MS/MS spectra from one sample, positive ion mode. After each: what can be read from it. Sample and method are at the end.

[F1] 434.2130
{434.213, 100} (precursor)
{260.197, 28} (C12H26N3O3+)
{147.113, 16} (C6H15N2O2+)
{86.096, 13} (C5H12N+)
{84.081, 9} (C5H10N+)
{130.086, 8} (C6H12NO2+)
Tentative composition C18H32N3O9+.

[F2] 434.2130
{434.213, 100} (precursor)
{260.197, 27} (C12H26N3O3+)
{147.113, 15} (C6H15N2O2+)
{86.096, 14} (C5H12N+)
{84.081, 11} (C5H10N+)
{130.086, 9} (C6H12NO2+)
{129.102, 7} (C6H13N2O+)
Tentative composition C18H32N3O9+.

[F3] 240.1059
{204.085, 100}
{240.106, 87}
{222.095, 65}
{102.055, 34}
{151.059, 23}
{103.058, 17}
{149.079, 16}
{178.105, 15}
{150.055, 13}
Composition C11H15N2O4+; not identified further. What was isolated is the M+1 isotope of that ion.

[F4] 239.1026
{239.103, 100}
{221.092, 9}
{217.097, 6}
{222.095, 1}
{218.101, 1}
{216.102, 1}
Likely formula C11H14N2O4 ([M+H]+, ion C11H15N2O4+).

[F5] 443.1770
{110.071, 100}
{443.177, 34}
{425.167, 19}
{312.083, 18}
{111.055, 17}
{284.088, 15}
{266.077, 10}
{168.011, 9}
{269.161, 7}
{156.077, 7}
Losses from the precursor: H2O to 425.167. Formula candidates: C18H27N4O9+ (92% of fragment height). Top candidate: [M+H]+ of C18H26N4O9. Under C18H27N4O9+: assigned ions: 425.167 C18H25N4O8+, 312.083 C12H14N3O7+, 284.088 C11H14N3O6+, 269.161 C12H21N4O3+, 266.077 C11H12N3O5+, 156.077 C6H10N3O2+, 111.055 C5H7N2O+, 110.071 C5H8N3+. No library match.

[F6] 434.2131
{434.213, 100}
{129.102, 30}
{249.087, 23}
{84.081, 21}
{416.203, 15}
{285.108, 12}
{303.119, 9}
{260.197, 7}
Losses from the precursor: H2O to 416.203. By mass alone: 129.102 C6H13N2O+, 84.081 C5H10N+. Commonly read as 84.081 (lysine or pipecolate immonium), though other structures fit. Formula: undetermined. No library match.

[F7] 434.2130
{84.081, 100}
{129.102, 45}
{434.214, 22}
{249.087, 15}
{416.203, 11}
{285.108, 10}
Losses from the precursor: H2O to 416.203. Formula candidates: C18H32N3O9+ (86% of fragment height). Top candidate: [M+H]+ of C18H31N3O9. Under C18H32N3O9+: fragment formulas: 416.203 C18H30N3O8+, 285.108 C12H17N2O6+, 129.102 C6H13N2O+, 84.081 C5H10N+. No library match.

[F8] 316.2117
{316.212, 100} (precursor)
{216.123, 26} (C10H18NO4+)
{176.092, 7} (C7H14NO4+)
{159.065, 6} (C7H11O4+)
[M+H]+ of C16H29NO5; best candidate, uncertain: COC(=O)CCC(=O)OCCN1C(C)(C)CC(O)CC1(C)C.
Possible structures for C16H29NO5 [M+H]+ (probability): COC(=O)CCC(=O)OCCN1C(C)(C)CC(O)CC1(C)C (64%); C=C(CC(=O)OC)OOCCN1C(C)(C)CC(O)CC1(C)C (6%); COC(=O)CCC(=O)OCCN1C(C)(C)CCC(O)C1(C)C (3%); something else (27%)
